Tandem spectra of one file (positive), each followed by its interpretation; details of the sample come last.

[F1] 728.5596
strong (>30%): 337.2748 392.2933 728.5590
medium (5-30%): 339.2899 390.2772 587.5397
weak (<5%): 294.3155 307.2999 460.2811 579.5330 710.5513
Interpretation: A weak lead: PE O-36:3, C41H78NO7P, [M+H]+. (p = 0.52). Retention time: 7.2 min.
Fragment ions: 307.2999 C21H39O+ | 337.2748 C21H37O3+ | 339.2899 C21H39O3+ | 460.2811 C23H43NO6P+ | 587.5397 C39H71O3+ | 710.5513 C41H77NO6P+ | 728.5590 C41H79NO7P+ (precursor)

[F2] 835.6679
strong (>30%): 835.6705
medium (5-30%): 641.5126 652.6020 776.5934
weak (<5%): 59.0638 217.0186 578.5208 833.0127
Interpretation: Composition C47H93N2NaO6P+; not identified further. (p = 0.99). Retention time: 7.6 min.
Fragment ions: 776.5934 C44H84NNaO6P+ | 835.6705 C47H93N2NaO6P+ (precursor)

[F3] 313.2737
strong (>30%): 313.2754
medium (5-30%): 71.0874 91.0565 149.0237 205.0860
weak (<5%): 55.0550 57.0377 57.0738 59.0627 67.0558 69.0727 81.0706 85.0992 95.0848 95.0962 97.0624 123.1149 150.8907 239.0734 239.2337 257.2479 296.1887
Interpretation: Best ion formula, uncertain: C19H37O3+. The call may need more than this one scan. Retention time: 6.8 min.

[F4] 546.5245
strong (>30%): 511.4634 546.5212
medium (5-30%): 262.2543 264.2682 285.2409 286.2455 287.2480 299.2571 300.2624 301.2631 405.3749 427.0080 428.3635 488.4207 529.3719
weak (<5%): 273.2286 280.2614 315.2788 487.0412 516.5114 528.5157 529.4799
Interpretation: Composition C36H68NO2+; not identified further. A better scan would help confirm this. Retention time: 6.9 min.

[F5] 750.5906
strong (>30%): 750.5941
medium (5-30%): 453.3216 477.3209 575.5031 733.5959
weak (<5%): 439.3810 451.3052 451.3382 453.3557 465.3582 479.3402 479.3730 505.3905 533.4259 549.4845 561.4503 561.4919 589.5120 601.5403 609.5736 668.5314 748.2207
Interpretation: Best ion formula, uncertain: C44H80NO8+. (p = 0.69). Retention time: 7.7 min.
Fragment ions: 451.3052 C26H43O6+ | 453.3216 C26H45O6+ | 453.3557 C27H49O5+ | 477.3209 C28H45O6+ | 479.3402 C28H47O6+ | 479.3730 C29H51O5+ | 505.3905 C31H53O5+ | 561.4503 C35H61O5+ | 561.4919 C36H65O4+ | 575.5031 C37H67O4+ | 750.5941 C44H80NO8+ (precursor)

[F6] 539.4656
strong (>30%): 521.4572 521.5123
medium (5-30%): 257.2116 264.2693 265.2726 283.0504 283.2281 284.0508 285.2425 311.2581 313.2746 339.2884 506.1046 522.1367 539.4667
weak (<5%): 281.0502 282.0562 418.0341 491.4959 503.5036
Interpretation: Ion C33H63O5+, likely [M+H]+ of C33H62O5; structure open. (p = 0.96). Retention time: 6.8 min.
Fragment ions: 257.2116 C15H29O3+ | 283.2281 C17H31O3+ | 285.2425 C17H33O3+ | 311.2581 C19H35O3+ | 313.2746 C19H37O3+ | 339.2884 C21H39O3+ | 521.4572 C33H61O4+ | 539.4667 C33H63O5+ (precursor)

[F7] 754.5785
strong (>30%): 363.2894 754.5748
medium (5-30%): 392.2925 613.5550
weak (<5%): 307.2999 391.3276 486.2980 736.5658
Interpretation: A weak lead: PE O-38:4, C43H80NO7P, [M+H]+. (p = 0.60). Retention time: 7.4 min.
Fragment ions: 363.2894 C23H39O3+ | 486.2980 C25H45NO6P+ | 613.5550 C41H73O3+ | 754.5748 C43H81NO7P+ (precursor)

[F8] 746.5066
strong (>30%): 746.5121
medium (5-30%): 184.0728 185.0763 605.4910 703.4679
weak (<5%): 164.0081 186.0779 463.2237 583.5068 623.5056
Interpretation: Best ion formula, uncertain: C41H74NNaO7P+. A better scan would help confirm this. (p = 0.70). Retention time: 6.6 min.
Fragment ions: 164.0081 C2H8NNaO4P+ | 463.2237 C23H37NaO6P+ | 605.4910 C39H66NaO3+ | 703.4679 C39H69NaO7P+ | 746.5121 C41H74NNaO7P+ (precursor)

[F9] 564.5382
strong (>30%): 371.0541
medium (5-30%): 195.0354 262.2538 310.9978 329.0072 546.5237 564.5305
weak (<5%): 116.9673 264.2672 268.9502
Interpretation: Best ion formula, uncertain: C36H70NO3+. A better scan would help confirm this. Much of the strong signal is not assigned to this ion. Retention time: 7.0 min.

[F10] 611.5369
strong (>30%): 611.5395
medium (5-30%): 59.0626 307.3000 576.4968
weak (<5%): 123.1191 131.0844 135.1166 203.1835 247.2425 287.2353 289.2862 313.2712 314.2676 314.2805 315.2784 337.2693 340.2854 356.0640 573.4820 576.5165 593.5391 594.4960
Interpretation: Precursor loses H2O + NH3 to 576.4968. Small ions: 135.1166 C10H15+. Retention time: 7.2 min.

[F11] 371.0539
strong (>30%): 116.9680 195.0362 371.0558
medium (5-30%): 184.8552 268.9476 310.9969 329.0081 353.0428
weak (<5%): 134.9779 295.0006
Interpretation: Likely metal adduct ion. (p = 0.78). Retention time: 7.4 min.

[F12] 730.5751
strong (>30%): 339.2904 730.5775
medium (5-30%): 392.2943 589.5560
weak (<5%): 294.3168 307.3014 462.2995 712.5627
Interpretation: A weak lead: PE O-36:2, C41H80NO7P, [M+H]+. (p = 0.55). Retention time: 7.6 min.
Fragment ions: 339.2904 C21H39O3+ | 462.2995 C23H45NO6P+ | 589.5560 C39H73O3+ | 730.5775 C41H81NO7P+ (precursor)

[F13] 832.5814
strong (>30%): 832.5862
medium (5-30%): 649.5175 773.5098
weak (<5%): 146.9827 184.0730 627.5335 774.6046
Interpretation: Ion C46H84NNaO8P+, likely [M+Na]+ of C46H84NO8P; structure open. (p = 0.80). Retention time: 6.8 min.
Fragment ions: 773.5098 C43H75NaO8P+ | 832.5862 C46H84NNaO8P+ (precursor)

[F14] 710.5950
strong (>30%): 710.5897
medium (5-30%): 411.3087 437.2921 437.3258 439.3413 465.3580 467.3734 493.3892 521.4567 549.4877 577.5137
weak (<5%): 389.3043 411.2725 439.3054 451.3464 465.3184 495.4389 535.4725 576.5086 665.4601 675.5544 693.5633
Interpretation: Best ion formula, uncertain: C42H80NO7+. Retention time: 7.5 min.
Fragment ions: 389.3043 C25H41O3+ | 411.2725 C23H39O6+ | 411.3087 C24H43O5+ | 437.3258 C26H45O5+ | 439.3054 C25H43O6+ | 439.3413 C26H47O5+ | 465.3580 C28H49O5+ | 467.3734 C28H51O5+ | 493.3892 C30H53O5+ | 495.4389 C31H59O4+ | 521.4567 C33H61O4+ | 535.4725 C34H63O4+ | 549.4877 C35H65O4+ | 675.5544 C42H75O6+ | 693.5633 C42H77O7+ | 710.5897 C42H80NO7+ (precursor)

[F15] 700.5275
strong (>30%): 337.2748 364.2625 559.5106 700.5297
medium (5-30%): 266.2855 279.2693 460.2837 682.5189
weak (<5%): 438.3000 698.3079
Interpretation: A weak lead: PE O-34:3, C39H74NO7P, [M+H]+. (p = 0.58). Retention time: 6.6 min.
Fragment ions: 266.2855 C18H36N+ | 279.2693 C19H35O+ | 337.2748 C21H37O3+ | 460.2837 C23H43NO6P+ | 559.5106 C37H67O3+ | 682.5189 C39H73NO6P+ | 700.5297 C39H75NO7P+ (precursor)

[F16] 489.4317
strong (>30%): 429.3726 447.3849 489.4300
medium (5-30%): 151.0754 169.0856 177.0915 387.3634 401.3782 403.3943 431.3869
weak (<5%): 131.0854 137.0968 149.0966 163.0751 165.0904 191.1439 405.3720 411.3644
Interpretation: Precursor loses C3H6 to 447.3849. Ranked ion formulas (unconfirmed): C32H57O3+, score 0.85. Top candidate: [M+H]+ of C32H56O3. If C32H57O3+: fragments: 447.3849 C29H51O3+, 431.3869 C29H51O2+, 429.3726 C29H49O2+, 411.3644 C29H47O+, 405.3720 C27H49O2+, 403.3943 C28H51O+, 401.3782 C28H49O+, 387.3634 C27H47O+, 177.0915 C11H13O2+, 169.0856 C9H13O3+, 165.0904 C10H13O2+, 151.0754 C9H11O2+, 131.0854 C10H11+. Retention time: 6.6 min.

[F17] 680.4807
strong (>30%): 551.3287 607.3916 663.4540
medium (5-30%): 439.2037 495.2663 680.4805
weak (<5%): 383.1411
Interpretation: [M+NH4]+ of C42H63O4P, probably Tris(2,4-di-tert-butylphenyl)phosphate, CC(C)(C)c1ccc(OP(=O)(Oc2ccc(C(C)(C)C)cc2C(C)(C)C)Oc2ccc(C(C)(C)C)cc2C(C)(C)C)c(C(C)(C)C)c1. (p = 0.73). Retention time: 7.5 min.
Possible structures for C42H63O4P [M+NH4]+ (probability): 0.73 Tris(2,4-di-tert-butylphenyl)phosphate, CC(C)(C)c1ccc(OP(=O)(Oc2ccc(C(C)(C)C)cc2C(C)(C)C)Oc2ccc(C(C)(C)C)cc2C(C)(C)C)c(C(C)(C)C)c1 | 0.04 tris(3,5-ditert-butylphenyl) phosphate, CC(C)(C)c1cc(OP(=O)(Oc2cc(C(C)(C)C)cc(C(C)(C)C)c2)Oc2cc(C(C)(C)C)cc(C(C)(C)C)c2)cc(C(C)(C)C)c1 | 0.23 something else
Fragment ions: 439.2037 C26H32O4P+ | 495.2663 C30H40O4P+ | 551.3287 C34H48O4P+ | 607.3916 C38H56O4P+ | 663.4540 C42H64O4P+ | 680.4805 C42H67NO4P+ (precursor)

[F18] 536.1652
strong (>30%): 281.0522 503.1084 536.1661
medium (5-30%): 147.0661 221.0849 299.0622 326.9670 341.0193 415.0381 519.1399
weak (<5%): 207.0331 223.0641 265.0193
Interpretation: Likely siloxane background ion. (p = 0.95). Retention time: 6.8 min.

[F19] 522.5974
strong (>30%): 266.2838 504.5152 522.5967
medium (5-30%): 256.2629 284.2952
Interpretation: Best ion formula, uncertain: C36H76N+. Retention time: 6.9 min.

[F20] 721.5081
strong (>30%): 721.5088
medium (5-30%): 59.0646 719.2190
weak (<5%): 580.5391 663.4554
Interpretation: Best ion formula, uncertain: C44H70N2O4P+. Another ion of the same compound would help confirm this. Retention time: 7.5 min.

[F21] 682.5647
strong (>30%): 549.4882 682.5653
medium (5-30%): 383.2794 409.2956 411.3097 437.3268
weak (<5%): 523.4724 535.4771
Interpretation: Best ion formula, uncertain: C40H76NO7+. (p = 0.65). Retention time: 7.4 min.
Fragment ions: 383.2794 C22H39O5+ | 409.2956 C24H41O5+ | 411.3097 C24H43O5+ | 437.3268 C26H45O5+ | 549.4882 C35H65O4+ | 682.5653 C40H76NO7+ (precursor)

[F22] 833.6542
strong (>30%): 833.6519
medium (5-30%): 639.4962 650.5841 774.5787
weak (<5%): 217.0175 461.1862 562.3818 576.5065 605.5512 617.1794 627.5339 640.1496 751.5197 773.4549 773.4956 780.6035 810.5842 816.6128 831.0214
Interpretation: Probably SM 42:3;O2, C47H91N2O6P, as [M+Na]+. (p = 0.89). Retention time: 7.2 min.
Fragment ions: 774.5787 C44H82NNaO6P+ | 833.6519 C47H91N2NaO6P+ (precursor)

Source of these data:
Sample origin: Homo sapiens
Material: white subcutaneous adipose tissue
Method: QTOF positive mode
Project: Metabolomics Workbench ST000662 - GNPS - Lipidomics of hormone-sensitive lipase variants
